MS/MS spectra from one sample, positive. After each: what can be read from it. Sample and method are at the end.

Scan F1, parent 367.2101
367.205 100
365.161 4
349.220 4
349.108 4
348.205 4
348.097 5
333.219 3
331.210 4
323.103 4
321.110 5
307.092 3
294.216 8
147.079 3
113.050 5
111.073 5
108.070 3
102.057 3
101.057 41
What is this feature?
Best ion formula, uncertain: C18H32NaO6+. tR 14.7 min.

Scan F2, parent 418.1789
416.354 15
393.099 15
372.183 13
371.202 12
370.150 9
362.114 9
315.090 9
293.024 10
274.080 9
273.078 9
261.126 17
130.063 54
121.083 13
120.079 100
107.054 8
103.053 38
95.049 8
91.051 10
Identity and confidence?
Small ions: 103.053 C8H7+, 95.049 C6H7O+. tR 14.7 min.

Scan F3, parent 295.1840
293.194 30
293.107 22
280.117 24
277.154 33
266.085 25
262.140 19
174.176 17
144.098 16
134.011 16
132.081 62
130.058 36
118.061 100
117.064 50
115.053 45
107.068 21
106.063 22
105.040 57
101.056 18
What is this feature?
Small ions: 132.081 C9H10N+. tR 14.8 min.

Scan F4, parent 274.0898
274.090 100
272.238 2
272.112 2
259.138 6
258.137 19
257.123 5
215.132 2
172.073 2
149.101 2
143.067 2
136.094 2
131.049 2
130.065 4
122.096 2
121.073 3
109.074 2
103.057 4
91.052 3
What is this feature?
Small ions: 130.065 C9H8N+, 122.096 C8H12N+. Often a marker: 130.065 (indole methylene); isomers are possible. tR 14.8 min.

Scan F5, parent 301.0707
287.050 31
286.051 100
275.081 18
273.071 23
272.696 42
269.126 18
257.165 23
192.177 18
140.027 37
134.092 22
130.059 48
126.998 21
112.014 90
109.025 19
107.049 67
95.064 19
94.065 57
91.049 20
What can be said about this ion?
Small ions: 94.065 C6H8N+. tR 14.8 min.

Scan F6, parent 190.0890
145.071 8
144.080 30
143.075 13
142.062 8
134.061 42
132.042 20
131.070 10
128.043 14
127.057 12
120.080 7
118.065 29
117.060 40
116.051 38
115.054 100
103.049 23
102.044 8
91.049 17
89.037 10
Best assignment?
Not annotated. tR 14.9 min.

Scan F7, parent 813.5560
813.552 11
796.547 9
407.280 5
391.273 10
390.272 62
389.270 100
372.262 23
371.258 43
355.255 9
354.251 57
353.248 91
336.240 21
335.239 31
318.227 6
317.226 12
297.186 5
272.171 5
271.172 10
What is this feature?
Composition C48H77O10+; not identified further. This scan alone may not settle the call. tR 15.0 min.

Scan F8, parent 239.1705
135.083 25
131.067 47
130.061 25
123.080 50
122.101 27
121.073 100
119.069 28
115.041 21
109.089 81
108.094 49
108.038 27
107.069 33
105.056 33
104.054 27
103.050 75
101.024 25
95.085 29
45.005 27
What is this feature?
Small ions: 103.050 C3H7N2O2+. tR 15.1 min.

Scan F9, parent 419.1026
419.102 59 C21H16ClN6O2+ precursor
369.238 6
369.082 5 C17H14ClN6O2+ (loss of C4H2)
358.111 4
352.078 25
351.076 100
324.086 6
323.083 42
295.089 14
294.085 10 C14H10N6O2+•
267.093 6
266.086 18
265.074 5
What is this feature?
Best ion formula, uncertain: C21H16ClN6O2+. tR 15.2 min.
Structure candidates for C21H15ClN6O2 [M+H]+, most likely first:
- Cc1cn[nH]c1-c1cnc2nc(-c3cc(NC(=O)c4ccco4)ccc3Cl)[nH]c2c1: 38%
- none of these: 62%

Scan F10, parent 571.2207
555.306 17
553.168 24
492.185 18 C27H28N2O7+•
396.336 63
380.108 17
379.128 48 C21H19N2O5+
363.128 37 C16H19N4O6+
362.121 45 C18H20NO7+
361.123 100 C17H19N3O6+•
317.140 23
315.113 23 C20H15N2O2+
299.173 18 C18H23N2O2+
188.067 25
158.059 17 C10H8NO+
144.076 18 C5H10N3O2+
143.066 22
142.063 28
105.067 18
What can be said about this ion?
Best ion formula, uncertain: C31H31N4O7+. tR 15.2 min.

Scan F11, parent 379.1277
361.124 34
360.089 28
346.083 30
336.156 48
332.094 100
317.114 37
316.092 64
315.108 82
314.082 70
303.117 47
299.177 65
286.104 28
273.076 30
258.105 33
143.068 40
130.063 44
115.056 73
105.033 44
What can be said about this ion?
Neutral losses: CH2O2 + H2O to 315.108. tR 15.2 min.

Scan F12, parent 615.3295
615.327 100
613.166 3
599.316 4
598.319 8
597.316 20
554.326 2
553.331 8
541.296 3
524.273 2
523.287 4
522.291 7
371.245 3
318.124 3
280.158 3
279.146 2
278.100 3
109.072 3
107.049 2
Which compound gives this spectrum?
Neutral losses: H2O to 597.316. Small ions: 107.049 C7H7O+. tR 15.2 min.

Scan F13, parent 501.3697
499.253 4
455.187 6
383.285 8
342.244 17
341.243 100 C18H33N2O4+
331.219 8
310.154 4
132.081 5
118.062 5
102.091 17 C5H12NO+
100.034 5
What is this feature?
Best ion formula, uncertain: C30H49N2O4+. tR 15.3 min.

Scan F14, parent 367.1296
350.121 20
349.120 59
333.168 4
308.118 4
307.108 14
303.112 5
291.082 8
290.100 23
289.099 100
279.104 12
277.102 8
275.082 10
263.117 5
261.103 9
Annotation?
Candidate ion formulas, none certain: C15H24N2NaO5S+ (77% of fragment height). tR 15.3 min.

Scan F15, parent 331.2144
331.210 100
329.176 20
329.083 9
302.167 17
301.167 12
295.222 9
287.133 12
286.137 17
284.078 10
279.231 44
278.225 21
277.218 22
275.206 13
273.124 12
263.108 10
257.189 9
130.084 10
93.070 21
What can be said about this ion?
Small ions: 93.070 C7H9+. tR 15.4 min.

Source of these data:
Organism or sample type: Bacteria (unidentified marine isolate)
Acquired on: micrOTOF-Q II
Study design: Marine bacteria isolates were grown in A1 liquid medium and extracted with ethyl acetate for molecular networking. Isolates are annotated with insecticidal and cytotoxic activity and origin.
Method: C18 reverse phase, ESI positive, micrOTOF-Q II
Medium: A1 liquid medium
Material: bacterial culture extract
Extract: ethyl acetate
Setting: cnidarian-associated
Insecticidal activity class: C
Title: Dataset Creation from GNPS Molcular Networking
